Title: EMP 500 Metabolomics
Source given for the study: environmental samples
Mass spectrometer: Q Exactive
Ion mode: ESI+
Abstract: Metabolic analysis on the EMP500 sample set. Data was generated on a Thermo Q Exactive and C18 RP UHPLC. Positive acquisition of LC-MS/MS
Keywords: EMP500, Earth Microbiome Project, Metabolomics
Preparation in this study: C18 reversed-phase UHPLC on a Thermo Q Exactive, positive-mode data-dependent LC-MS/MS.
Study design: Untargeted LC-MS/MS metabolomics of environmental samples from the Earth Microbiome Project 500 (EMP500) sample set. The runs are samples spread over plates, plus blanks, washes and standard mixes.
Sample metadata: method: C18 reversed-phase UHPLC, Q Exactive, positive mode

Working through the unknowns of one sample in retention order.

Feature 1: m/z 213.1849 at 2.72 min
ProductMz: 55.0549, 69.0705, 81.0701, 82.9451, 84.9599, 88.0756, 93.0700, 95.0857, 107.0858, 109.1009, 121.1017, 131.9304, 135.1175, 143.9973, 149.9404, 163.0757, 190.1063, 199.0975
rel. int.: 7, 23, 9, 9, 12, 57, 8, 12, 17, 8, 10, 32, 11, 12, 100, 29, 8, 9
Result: Best ion formula, uncertain: C13H25O2+. Much of the strong signal is not assigned to this ion.

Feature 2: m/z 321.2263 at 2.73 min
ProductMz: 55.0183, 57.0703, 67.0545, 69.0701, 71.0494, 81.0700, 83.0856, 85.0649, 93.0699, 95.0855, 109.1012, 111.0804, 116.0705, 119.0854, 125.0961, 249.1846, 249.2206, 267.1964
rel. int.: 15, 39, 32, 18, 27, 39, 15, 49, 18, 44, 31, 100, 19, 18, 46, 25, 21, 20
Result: Best ion formula, uncertain: C16H33O6+. Another ion of the same compound would help confirm this.
Annotated peaks: 267.1964 C16H27O3+ (3 H2O lost) | 249.1846 C16H25O2+ (H8O4 lost) | 125.0961 C8H13O+ | 119.0854 C9H11+ | 111.0804 C7H11O+ | 109.1012 C8H13+ | 95.0855 C7H11+ | 93.0699 C7H9+ | 85.0649 C5H9O+ | 83.0856 C6H11+ | 81.0700 C6H9+ | 71.0494 C4H7O+ | 69.0701 C5H9+ | 67.0545 C5H7+ | 57.0703 C4H9+ | 55.0183 C3H3O+

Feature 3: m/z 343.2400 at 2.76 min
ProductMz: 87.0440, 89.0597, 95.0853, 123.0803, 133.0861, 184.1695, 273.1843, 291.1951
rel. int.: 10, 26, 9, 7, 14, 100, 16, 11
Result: Fragments with one fitting formula: 133.0861 C6H13O3+, 95.0853 C7H11+, 89.0597 C4H9O2+, 87.0440 C4H7O2+. Often a marker: 89.0597 (polyethylene glycol unit); isomers are possible. No confident formula. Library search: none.

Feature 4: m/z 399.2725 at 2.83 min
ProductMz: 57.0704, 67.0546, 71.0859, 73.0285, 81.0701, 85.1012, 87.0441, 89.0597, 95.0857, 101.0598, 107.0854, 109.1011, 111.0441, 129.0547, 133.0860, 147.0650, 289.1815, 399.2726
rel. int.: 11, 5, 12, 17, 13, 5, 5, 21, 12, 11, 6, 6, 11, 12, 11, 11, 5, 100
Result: Fragments with one fitting formula: 133.0860 C6H13O3+, 129.0547 C6H9O3+, 111.0441 C6H7O2+, 109.1011 C8H13+, 107.0854 C8H11+, 101.0598 C5H9O2+, 95.0857 C7H11+, 89.0597 C4H9O2+, 87.0441 C4H7O2+, 85.1012 C6H13+, 81.0701 C6H9+, 73.0285 C3H5O2+, 71.0859 C5H11+, 67.0546 C5H7+, 57.0704 C4H9+. Often a marker: 133.0860 (polyethylene glycol unit), 89.0597 (polyethylene glycol unit); isomers are possible. No confident formula. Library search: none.

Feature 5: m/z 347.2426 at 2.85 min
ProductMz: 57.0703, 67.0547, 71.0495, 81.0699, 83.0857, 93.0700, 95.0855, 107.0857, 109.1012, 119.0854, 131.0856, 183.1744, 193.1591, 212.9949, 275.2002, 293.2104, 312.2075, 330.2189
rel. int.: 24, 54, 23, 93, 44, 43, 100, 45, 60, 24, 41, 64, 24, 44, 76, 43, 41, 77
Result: Likely formula C18H34O6 ([M+H]+, ion C18H35O6+).
Annotated peaks: 293.2104 C18H29O3+ (3 H2O lost) | 275.2002 C18H27O2+ (H8O4 lost) | 183.1744 C12H23O+ | 131.0856 C10H11+ | 119.0854 C9H11+ | 109.1012 C8H13+ | 107.0857 C8H11+ | 95.0855 C7H11+ | 93.0700 C7H9+ | 83.0857 C6H11+ | 81.0699 C6H9+ | 71.0495 C4H7O+ | 67.0547 C5H7+ | 57.0703 C4H9+

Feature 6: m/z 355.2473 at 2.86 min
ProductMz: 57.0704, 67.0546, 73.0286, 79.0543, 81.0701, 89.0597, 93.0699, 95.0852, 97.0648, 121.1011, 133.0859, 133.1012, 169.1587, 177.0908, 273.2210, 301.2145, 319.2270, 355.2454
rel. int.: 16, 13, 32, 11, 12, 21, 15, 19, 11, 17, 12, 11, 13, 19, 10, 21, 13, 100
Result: Likely formula C20H34O5 ([M+H]+, ion C20H35O5+).
Annotated peaks: 355.2454 C20H35O5+ precursor | 319.2270 C20H31O3+ (2 H2O lost) | 301.2145 C20H29O2+ (3 H2O lost) | 273.2210 C19H29O+ (CH6O4 lost) | 177.0908 C11H13O2+ | 169.1587 C11H21O+ | 133.1012 C10H13+ | 121.1011 C9H13+ | 97.0648 C6H9O+ | 95.0852 C7H11+ | 93.0699 C7H9+ | 81.0701 C6H9+ | 79.0543 C6H7+ | 73.0286 C3H5O2+ | 67.0546 C5H7+ | 57.0704 C4H9+

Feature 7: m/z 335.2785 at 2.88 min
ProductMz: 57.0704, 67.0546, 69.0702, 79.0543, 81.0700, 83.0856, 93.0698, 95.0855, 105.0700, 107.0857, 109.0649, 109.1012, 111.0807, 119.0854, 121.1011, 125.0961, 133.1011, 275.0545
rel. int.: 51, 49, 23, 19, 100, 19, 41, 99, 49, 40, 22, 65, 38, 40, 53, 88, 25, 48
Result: Best ion formula, uncertain: C19H35N4O+. Another ion of the same compound would help confirm this.
Annotated peaks: 133.1011 C10H13+ | 125.0961 C8H13O+ | 121.1011 C9H13+ | 119.0854 C9H11+ | 111.0807 C7H11O+ | 109.1012 C8H13+ | 109.0649 C7H9O+ | 107.0857 C8H11+ | 105.0700 C8H9+ | 95.0855 C7H11+ | 93.0698 C7H9+ | 83.0856 C6H11+ | 81.0700 C6H9+ | 79.0543 C6H7+ | 69.0702 C5H9+ | 67.0546 C5H7+ | 57.0704 C4H9+

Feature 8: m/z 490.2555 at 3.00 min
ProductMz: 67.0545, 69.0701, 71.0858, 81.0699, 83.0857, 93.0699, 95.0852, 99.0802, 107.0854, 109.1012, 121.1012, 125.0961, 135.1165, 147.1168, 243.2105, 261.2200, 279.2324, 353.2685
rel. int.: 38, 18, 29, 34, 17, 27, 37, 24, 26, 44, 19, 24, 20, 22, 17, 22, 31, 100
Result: Fragments with one fitting formula: 147.1168 C11H15+, 135.1165 C10H15+, 125.0961 C8H13O+, 121.1012 C9H13+, 109.1012 C8H13+, 107.0854 C8H11+, 95.0852 C7H11+, 93.0699 C7H9+, 83.0857 C6H11+, 81.0699 C6H9+, 71.0858 C5H11+, 69.0701 C5H9+, 67.0545 C5H7+. Formula candidates: C23H41NO8P+ (score 0.38, explains 100%). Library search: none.

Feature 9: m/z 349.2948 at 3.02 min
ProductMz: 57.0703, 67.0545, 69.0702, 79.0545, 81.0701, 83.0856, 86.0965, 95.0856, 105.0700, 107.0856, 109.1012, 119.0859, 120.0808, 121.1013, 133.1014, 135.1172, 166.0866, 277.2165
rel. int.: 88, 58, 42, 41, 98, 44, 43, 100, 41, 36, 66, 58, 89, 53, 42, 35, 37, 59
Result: Fragments with one fitting formula: 135.1172 C10H15+, 133.1014 C10H13+, 121.1013 C9H13+, 120.0808 C8H10N+, 119.0859 C9H11+, 109.1012 C8H13+, 107.0856 C8H11+, 105.0700 C8H9+, 95.0856 C7H11+, 86.0965 C5H12N+, 83.0856 C6H11+, 81.0701 C6H9+, 79.0545 C6H7+, 69.0702 C5H9+, 67.0545 C5H7+, 57.0703 C4H9+. Often a marker: 120.0808 (phenylalanine immonium), 86.0965 (leucine or isoleucine immonium); isomers are possible. No confident formula. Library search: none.

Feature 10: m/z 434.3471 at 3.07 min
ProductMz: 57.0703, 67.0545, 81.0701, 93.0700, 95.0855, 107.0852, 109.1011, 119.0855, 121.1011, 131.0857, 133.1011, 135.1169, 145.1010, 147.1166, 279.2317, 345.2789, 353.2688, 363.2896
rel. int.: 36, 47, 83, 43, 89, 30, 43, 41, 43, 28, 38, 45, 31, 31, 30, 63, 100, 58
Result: Formula candidates: C23H48NO6+ (score 0.68, explains 96%). Assuming C23H48NO6+: peaks explained: 363.2896 C23H39O3+, 353.2688 C21H37O4+, 345.2789 C23H37O2+, 147.1166 C11H15+, 145.1010 C11H13+, 135.1169 C10H15+, 133.1011 C10H13+, 131.0857 C10H11+, 121.1011 C9H13+, 119.0855 C9H11+, 109.1011 C8H13+, 107.0852 C8H11+, 95.0855 C7H11+, 93.0700 C7H9+, 81.0701 C6H9+, 67.0545 C5H7+, 57.0703 C4H9+. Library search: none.

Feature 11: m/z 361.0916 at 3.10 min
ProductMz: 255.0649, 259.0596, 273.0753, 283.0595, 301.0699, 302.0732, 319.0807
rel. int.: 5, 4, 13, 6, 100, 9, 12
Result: Likely formula C18H16O8 ([M+H]+, ion C18H17O8+).
Annotated peaks: 319.0807 C16H15O7+ (C2H2O lost) | 301.0699 C16H13O6+ (C2H4O2 lost) | 283.0595 C16H11O5+ (C2H6O3 lost) | 273.0753 C15H13O5+ (C3H4O3 lost) | 259.0596 C14H11O5+ | 255.0649 C15H11O4+

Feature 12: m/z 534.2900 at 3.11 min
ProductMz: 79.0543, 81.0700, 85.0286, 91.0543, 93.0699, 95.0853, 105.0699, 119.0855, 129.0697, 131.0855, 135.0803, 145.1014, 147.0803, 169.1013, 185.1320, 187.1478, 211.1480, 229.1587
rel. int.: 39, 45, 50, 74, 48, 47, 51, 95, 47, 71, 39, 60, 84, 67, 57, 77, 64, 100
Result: Formula candidates: C25H44NO11+ (score 0.82, explains 100%). The first would be C25H40O11 as [M+NH4]+. Assuming C25H44NO11+: fragments: 229.1587 C16H21O+, 211.1480 C16H19+, 187.1478 C14H19+, 185.1320 C14H17+, 169.1013 C13H13+, 147.0803 C10H11O+, 145.1014 C11H13+, 135.0803 C9H11O+, 131.0855 C10H11+, 129.0697 C10H9+, 119.0855 C9H11+, 105.0699 C8H9+, 95.0853 C7H11+, 93.0699 C7H9+, 91.0543 C7H7+, 85.0286 C4H5O2+, 81.0700 C6H9+, 79.0543 C6H7+. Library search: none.

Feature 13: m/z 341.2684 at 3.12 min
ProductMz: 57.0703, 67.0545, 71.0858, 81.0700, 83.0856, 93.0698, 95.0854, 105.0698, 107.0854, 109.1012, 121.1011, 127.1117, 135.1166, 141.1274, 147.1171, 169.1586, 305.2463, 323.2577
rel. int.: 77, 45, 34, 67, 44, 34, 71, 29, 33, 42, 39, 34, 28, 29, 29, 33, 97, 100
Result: Tentatively the lipid FA 20:2;O2 (C20H36O4, [M+H]+).
Annotated peaks: 323.2577 C20H35O3+ (H2O lost) | 305.2463 C20H33O2+ (2 H2O lost) | 169.1586 C11H21O+ | 147.1171 C11H15+ | 141.1274 C9H17O+ | 135.1166 C10H15+ | 127.1117 C8H15O+ | 121.1011 C9H13+ | 109.1012 C8H13+ | 107.0854 C8H11+ | 105.0698 C8H9+ | 95.0854 C7H11+ | 93.0698 C7H9+ | 83.0856 C6H11+ | 81.0700 C6H9+ | 71.0858 C5H11+ | 67.0545 C5H7+ | 57.0703 C4H9+

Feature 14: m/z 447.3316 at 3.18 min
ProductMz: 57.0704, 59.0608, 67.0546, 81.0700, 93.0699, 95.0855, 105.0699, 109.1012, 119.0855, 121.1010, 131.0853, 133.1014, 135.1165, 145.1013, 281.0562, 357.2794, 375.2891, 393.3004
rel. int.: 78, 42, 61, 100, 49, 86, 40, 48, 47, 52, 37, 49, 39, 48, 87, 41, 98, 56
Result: Mass differences fit 3 H2O to 393.3004. Fragments with one fitting formula: 145.1013 C11H13+, 135.1165 C10H15+, 133.1014 C10H13+, 131.0853 C10H11+, 121.1010 C9H13+, 119.0855 C9H11+, 109.1012 C8H13+, 105.0699 C8H9+, 95.0855 C7H11+, 93.0699 C7H9+, 81.0700 C6H9+, 67.0546 C5H7+, 59.0608 C2H7N2+, 57.0704 C4H9+. No confident formula. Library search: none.

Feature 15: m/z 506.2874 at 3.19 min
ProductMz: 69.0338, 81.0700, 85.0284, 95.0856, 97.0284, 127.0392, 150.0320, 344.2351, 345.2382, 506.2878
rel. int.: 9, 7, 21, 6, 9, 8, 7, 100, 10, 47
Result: Mass differences fit C6H10O5 to 344.2351. Fragments with one fitting formula: 127.0392 C6H7O3+, 97.0284 C5H5O2+, 95.0856 C7H11+, 85.0284 C4H5O2+, 81.0700 C6H9+, 69.0338 C4H5O+. No confident formula. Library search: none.
